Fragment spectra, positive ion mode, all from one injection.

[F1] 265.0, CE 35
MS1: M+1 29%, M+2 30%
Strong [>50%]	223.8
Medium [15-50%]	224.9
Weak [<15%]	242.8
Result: Likely inorganic or metal-containing ion. A better scan would help confirm this. tR 308 s.

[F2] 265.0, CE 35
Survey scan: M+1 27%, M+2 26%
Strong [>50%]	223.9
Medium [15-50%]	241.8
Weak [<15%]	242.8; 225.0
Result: Likely inorganic or metal-containing ion. tR 309 s.

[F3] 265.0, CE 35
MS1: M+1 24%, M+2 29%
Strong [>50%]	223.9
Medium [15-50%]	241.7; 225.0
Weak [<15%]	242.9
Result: Likely inorganic or metal-containing ion. tR 310 s.

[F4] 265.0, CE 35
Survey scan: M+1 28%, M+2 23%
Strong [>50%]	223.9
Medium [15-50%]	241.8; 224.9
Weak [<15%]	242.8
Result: Likely inorganic or metal-containing ion. tR 311 s.

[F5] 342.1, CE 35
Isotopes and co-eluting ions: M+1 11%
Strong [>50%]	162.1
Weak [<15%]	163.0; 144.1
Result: Tentative composition C12H24NO10+. tR 321 s.
Possible structures for C12H23NO10 [M+H]+ (probability): Trehalosamine, NC1C(OC2OC(CO)C(O)C(O)C2O)OC(CO)C(O)C1O 25%; 6-(alpha-glucosaminyl)-1D-myo-inositol, NC1C(OC2C(O)C(O)C(O)C(O)C2O)OC(CO)C(O)C1O 15%; none of these 60%

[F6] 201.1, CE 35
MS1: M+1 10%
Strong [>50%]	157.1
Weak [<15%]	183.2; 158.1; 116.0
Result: Tentative composition C9H17N2O3+. A better scan would help confirm this. tR 441 s.

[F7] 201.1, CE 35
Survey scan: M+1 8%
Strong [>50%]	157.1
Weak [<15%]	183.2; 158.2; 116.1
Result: Tentative composition C9H17N2O3+. A better scan would help confirm this. tR 442 s.

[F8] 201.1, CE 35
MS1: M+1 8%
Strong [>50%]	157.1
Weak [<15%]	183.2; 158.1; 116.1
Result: Tentative composition C9H17N2O3+. A better scan would help confirm this. tR 443 s.

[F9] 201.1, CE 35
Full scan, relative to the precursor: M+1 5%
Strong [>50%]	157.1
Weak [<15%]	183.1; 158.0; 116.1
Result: Tentative composition C9H17N2O3+. A better scan would help confirm this. tR 444 s.

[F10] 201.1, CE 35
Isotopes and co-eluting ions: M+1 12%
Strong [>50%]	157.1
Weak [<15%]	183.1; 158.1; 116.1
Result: Tentative composition C9H17N2O3+. A better scan would help confirm this. tR 445 s.
Possible structures for C9H16N2O3 [M+H]+ (probability): N-(2-ethenoxyethyl)-N'-propan-2-yloxamide, C=COCCNC(=O)C(=O)NC(C)C 5%; 1,3-bis(2-ethenoxyethyl)urea, C=COCCNC(=O)NCCOC=C 5%; none of these 90%

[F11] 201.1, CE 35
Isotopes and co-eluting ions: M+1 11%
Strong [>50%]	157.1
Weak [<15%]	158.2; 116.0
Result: Tentative composition C9H17N2O3+. A better scan would help confirm this. tR 446 s.

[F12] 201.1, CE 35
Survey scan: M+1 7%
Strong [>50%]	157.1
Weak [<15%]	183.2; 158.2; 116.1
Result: Tentative composition C9H17N2O3+. A better scan would help confirm this. tR 447 s.

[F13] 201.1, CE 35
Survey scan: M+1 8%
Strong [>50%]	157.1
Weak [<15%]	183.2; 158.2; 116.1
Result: Tentative composition C9H17N2O3+. A better scan would help confirm this. tR 448 s.

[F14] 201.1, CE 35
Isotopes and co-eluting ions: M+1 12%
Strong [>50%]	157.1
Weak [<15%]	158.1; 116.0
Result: Tentative composition C9H17N2O3+. A better scan would help confirm this. tR 449 s.

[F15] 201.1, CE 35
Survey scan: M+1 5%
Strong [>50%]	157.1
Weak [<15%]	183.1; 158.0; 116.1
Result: Tentative composition C9H17N2O3+. A better scan would help confirm this. tR 450 s.

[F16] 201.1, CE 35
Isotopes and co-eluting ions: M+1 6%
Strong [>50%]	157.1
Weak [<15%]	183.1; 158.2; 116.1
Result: Tentative composition C9H17N2O3+. A better scan would help confirm this. tR 451 s.

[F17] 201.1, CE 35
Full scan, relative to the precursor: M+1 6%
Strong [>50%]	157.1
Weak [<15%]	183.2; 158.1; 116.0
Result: Tentative composition C9H17N2O3+. A better scan would help confirm this. tR 452 s.

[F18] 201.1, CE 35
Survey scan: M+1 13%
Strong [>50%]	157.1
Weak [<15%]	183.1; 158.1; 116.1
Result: Tentative composition C9H17N2O3+. tR 453 s.
Possible structures for C9H16N2O3 [M+H]+ (probability): N-(2-ethenoxyethyl)-N'-propan-2-yloxamide, C=COCCNC(=O)C(=O)NC(C)C 6%; 1,3-bis(2-ethenoxyethyl)urea, C=COCCNC(=O)NCCOC=C 6%; none of these 88%

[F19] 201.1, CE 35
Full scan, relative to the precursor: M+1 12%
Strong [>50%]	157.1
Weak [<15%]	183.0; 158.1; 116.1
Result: Tentative composition C9H17N2O3+. A better scan would help confirm this. tR 454 s.

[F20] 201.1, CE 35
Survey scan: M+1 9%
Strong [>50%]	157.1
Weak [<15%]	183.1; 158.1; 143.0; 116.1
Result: Tentative composition C9H17N2O3+. A better scan would help confirm this. tR 455 s.
Possible structures for C9H16N2O3 [M+H]+ (probability): N-(2-ethenoxyethyl)-N'-propan-2-yloxamide, C=COCCNC(=O)C(=O)NC(C)C 5%; 1,3-bis(2-ethenoxyethyl)urea, C=COCCNC(=O)NCCOC=C 5%; none of these 90%

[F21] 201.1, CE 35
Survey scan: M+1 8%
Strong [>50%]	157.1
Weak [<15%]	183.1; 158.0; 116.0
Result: Tentative composition C9H17N2O3+. A better scan would help confirm this. tR 456 s.

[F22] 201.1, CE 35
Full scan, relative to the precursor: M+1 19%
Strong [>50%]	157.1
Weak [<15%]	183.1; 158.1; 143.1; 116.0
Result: Tentative composition C9H17N2O3+. A better scan would help confirm this. tR 457 s.

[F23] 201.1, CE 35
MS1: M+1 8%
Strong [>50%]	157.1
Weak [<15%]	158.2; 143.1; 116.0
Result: Tentative composition C9H17N2O3+. A better scan would help confirm this. tR 458 s.

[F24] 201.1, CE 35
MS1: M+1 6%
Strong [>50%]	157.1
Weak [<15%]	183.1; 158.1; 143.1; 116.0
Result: Tentative composition C9H17N2O3+. A better scan would help confirm this. tR 458 s.

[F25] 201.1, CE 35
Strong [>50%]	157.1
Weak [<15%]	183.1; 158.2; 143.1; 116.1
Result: Tentative composition C9H17N2O3+. A better scan would help confirm this. tR 459 s.

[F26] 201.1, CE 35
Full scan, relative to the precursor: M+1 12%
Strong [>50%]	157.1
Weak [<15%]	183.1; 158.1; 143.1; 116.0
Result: Tentative composition C9H17N2O3+. A better scan would help confirm this. tR 460 s.

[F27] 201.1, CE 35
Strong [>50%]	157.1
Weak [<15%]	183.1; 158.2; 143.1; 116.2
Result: Tentative composition C9H17N2O3+. A better scan would help confirm this. tR 461 s.

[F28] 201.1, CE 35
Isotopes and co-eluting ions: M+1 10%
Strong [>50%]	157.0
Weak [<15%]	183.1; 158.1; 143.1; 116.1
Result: Tentative composition C9H17N2O3+. A better scan would help confirm this. tR 462 s.

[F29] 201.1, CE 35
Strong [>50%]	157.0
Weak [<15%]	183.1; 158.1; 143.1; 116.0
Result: Tentative composition C9H17N2O3+. A better scan would help confirm this. tR 463 s.

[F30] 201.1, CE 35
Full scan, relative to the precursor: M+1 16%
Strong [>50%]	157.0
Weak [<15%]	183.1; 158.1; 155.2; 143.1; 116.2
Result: Tentative composition C9H17N2O3+. A better scan would help confirm this. tR 464 s.

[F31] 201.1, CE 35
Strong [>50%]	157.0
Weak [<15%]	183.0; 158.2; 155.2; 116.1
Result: Tentative composition C9H17N2O3+. A better scan would help confirm this. tR 465 s.

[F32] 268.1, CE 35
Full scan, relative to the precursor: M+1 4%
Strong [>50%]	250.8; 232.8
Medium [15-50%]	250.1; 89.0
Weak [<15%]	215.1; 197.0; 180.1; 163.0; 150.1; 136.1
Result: Tentative composition C10H22NO7+. tR 810 s.

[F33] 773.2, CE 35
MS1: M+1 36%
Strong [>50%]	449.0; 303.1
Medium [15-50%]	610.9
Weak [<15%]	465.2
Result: Tentative composition C33H41O21+. A better scan would help confirm this. tR 1157 s.

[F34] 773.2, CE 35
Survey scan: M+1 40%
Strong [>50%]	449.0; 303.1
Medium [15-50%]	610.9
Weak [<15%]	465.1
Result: Tentative composition C33H41O21+. A better scan would help confirm this. tR 1158 s.

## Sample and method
Listed for the study as a whole: Lotus japonicus, blank sample
Instrument: LTQ-FT (Thermo Fisher Scientific)
This injection: organism: Lotus japonicus; ecotype: MG-20; tissue: flower
Title: Lotus japonicus flower metabolite analysis
